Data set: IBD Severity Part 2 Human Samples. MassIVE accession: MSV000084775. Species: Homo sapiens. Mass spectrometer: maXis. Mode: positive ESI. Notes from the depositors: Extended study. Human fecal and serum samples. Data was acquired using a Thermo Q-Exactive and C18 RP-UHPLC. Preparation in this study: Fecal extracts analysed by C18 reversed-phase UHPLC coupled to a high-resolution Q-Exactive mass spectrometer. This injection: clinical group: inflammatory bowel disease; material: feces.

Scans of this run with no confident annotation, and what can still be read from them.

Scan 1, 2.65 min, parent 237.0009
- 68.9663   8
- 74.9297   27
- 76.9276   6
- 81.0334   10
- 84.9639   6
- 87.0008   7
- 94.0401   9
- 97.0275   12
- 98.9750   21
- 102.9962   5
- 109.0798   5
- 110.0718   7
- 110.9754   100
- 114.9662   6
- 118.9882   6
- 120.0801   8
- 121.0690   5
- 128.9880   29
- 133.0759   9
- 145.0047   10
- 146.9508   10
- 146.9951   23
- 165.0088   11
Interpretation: Likely inorganic or metal-containing ion.

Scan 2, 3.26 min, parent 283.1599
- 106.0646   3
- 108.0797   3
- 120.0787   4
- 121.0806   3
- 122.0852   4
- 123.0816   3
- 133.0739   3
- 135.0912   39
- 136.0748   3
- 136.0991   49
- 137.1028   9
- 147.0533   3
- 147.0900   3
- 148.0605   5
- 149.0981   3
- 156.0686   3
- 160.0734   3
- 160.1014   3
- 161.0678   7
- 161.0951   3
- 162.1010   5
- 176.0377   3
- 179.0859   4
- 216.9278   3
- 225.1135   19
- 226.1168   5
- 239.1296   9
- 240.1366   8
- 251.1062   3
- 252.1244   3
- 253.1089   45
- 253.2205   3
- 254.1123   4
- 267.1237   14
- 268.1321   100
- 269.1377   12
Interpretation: Best ion formula, uncertain: C16H19N4O+.
Assigned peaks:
135.0912: C8H11N2+
162.1010: C9H12N3+
179.0859: C14H11+
225.1135: C13H13N4+
239.1296: C14H15N4+
253.1089: C14H13N4O+
267.1237: C15H15N4O+

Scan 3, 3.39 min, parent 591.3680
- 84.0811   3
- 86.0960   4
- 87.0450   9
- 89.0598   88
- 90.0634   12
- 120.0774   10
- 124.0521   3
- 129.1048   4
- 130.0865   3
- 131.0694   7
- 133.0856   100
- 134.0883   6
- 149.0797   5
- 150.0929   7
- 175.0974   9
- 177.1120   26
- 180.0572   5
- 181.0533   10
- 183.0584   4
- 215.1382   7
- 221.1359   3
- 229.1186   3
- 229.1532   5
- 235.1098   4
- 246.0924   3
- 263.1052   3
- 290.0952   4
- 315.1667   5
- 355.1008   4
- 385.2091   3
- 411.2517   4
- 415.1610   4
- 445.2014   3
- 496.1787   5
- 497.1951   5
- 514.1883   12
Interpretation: Likely HO-PEG13-OH, OCCOCCOCCOCCOCCOCCOCCOCCOCCOCCOCCOCCOCCO (C26H54O14, [M+H]+). This scan alone may not settle the call.
Assigned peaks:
87.0450: C4H7O2+
89.0598: C4H9O2+
131.0694: C6H11O3+
133.0856: C6H13O3+
149.0797: C6H13O4+
175.0974: C8H15O4+
177.1120: C8H17O4+
315.1667: C12H27O9+
Chance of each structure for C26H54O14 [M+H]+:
HO-PEG13-OH, OCCOCCOCCOCCOCCOCCOCCOCCOCCOCCOCCOCCOCCO 75%
something else 25%

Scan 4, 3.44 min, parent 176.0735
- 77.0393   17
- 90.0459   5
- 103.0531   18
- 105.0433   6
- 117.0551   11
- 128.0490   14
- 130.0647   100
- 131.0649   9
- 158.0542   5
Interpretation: Tentatively Indole-3-acetic acid, O=C(O)Cc1c[nH]c2ccccc12 (C10H9NO2, [M+H]+). Class: Indoles and derivatives.
Assigned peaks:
77.0393: C6H5+
103.0531: C8H7+
128.0490: C9H6N+
130.0647: C9H8N+
Chance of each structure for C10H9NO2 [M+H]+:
Indole-3-acetic acid, O=C(O)Cc1c[nH]c2ccccc12 69%
something else 31%

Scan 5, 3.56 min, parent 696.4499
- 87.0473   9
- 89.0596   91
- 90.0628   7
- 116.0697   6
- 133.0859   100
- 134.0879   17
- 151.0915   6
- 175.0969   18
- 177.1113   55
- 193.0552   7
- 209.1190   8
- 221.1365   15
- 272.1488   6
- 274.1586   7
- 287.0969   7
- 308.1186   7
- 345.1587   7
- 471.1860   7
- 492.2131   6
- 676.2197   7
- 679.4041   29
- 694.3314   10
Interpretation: Tentatively HO-PEG15-OH, OCCOCCOCCOCCOCCOCCOCCOCCOCCOCCOCCOCCOCCOCCOCCO (C30H62O16, [M+NH4]+). Class: Organooxygen compounds.
Assigned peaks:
89.0596: C4H9O2+
133.0859: C6H13O3+
175.0969: C8H15O4+
177.1113: C8H17O4+
221.1365: C10H21O5+
272.1488: C13H22NO5+
274.1586: C20H20N+
287.0969: C9H19O10+
679.4041: C30H63O16+
Chance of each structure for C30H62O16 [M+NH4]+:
HO-PEG15-OH, OCCOCCOCCOCCOCCOCCOCCOCCOCCOCCOCCOCCOCCOCCOCCO 60%
something else 40%

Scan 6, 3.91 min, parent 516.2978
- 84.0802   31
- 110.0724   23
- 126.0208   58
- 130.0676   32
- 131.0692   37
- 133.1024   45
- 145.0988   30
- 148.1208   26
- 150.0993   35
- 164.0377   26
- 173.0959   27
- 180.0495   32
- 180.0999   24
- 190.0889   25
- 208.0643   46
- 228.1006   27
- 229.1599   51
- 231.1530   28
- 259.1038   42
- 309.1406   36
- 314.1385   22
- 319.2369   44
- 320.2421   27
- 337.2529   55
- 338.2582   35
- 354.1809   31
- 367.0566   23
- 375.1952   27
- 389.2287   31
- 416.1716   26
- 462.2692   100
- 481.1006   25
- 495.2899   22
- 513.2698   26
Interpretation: Best ion formula, uncertain: C26H46NO7S+. Class: Steroids and steroid derivatives.
Assigned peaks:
84.0802: C5H10N+
126.0208: C2H8NO3S+
130.0676: C6H12NS+
131.0692: C6H11O3+
133.1024: C7H17S+
145.0988: C11H13+
164.0377: C5H10NO3S+
173.0959: C12H13O+
180.0495: C5H10NO6+
180.0999: C10H14NO2+
190.0889: C8H16NO2S+
208.0643: C7H14NO4S+
228.1006: C14H14NO2+
314.1385: C15H24NO4S+
319.2369: C24H31+
389.2287: C23H33O5+
416.1716: C19H30NO7S+
462.2692: C26H40NO4S+
Chance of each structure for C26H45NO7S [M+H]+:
CC(CCC(=O)NCCS(=O)(=O)O)C1CCC2C3(O)CCC4CC(O)CCC4(C)C3CC(O)C12C 20%
CC(CCC(=O)NCCS(=O)(=O)O)C1CCC2C3CC(O)C4CC(O)CCC4(C)C3CC(O)C12C 5%
something else 75%

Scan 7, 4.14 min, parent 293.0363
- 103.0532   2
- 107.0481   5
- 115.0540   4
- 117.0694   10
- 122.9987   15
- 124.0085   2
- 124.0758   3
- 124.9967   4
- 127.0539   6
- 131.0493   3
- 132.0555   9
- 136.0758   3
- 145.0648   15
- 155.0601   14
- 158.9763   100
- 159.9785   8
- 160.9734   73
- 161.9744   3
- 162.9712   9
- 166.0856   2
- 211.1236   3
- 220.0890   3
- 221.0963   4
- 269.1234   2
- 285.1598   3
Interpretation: Probably not a sample metabolite as such: calcium adduct ion, CaC15H11NO3+.

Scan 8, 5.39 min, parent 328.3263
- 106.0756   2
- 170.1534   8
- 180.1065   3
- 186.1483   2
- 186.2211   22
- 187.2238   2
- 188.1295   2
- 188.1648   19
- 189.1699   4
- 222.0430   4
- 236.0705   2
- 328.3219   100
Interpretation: Likely formula C20H42NO2 ([M]+, ion C20H42NO2+).
Assigned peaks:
170.1534: C10H20NO+
186.1483: C10H20NO2+
186.2211: C12H28N+
188.1648: C10H22NO2+
328.3219: C20H42NO2+ precursor
Chance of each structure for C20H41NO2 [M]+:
8-[decyl(dimethyl)azaniumyl]octanoate, CCCCCCCCCC[N+](C)(C)CCCCCCCC(=O)[O-] 18%
something else 82%

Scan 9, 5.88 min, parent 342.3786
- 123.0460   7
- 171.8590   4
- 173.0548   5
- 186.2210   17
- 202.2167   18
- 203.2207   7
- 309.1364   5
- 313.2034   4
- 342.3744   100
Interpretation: Best ion formula, uncertain: C22H48NO+.
Assigned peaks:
186.2210: C12H28N+
202.2167: C12H28NO+
342.3744: C22H48NO+ precursor

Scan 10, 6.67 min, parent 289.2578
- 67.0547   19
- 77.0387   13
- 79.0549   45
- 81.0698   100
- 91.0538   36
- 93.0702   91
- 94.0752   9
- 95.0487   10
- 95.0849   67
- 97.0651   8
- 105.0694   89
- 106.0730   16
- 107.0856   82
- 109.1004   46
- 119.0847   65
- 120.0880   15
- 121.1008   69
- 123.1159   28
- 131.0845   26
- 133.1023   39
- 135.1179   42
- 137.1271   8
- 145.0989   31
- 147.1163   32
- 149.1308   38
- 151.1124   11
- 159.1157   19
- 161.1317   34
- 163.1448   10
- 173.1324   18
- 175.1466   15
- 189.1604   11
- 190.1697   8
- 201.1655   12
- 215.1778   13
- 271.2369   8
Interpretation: Best ion formula, uncertain: C20H33O+.
Assigned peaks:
67.0547: C5H7+
77.0387: C6H5+
79.0549: C6H7+
81.0698: C6H9+
91.0538: C7H7+
93.0702: C7H9+
95.0487: C6H7O+
95.0849: C7H11+
97.0651: C6H9O+
105.0694: C8H9+
107.0856: C8H11+
109.1004: C8H13+
119.0847: C9H11+
121.1008: C9H13+
123.1159: C9H15+
131.0845: C10H11+
133.1023: C10H13+
135.1179: C10H15+
145.0989: C11H13+
147.1163: C11H15+
149.1308: C11H17+
151.1124: C10H15O+
159.1157: C12H15+
161.1317: C12H17+
173.1324: C13H17+
175.1466: C13H19+
215.1778: C16H23+
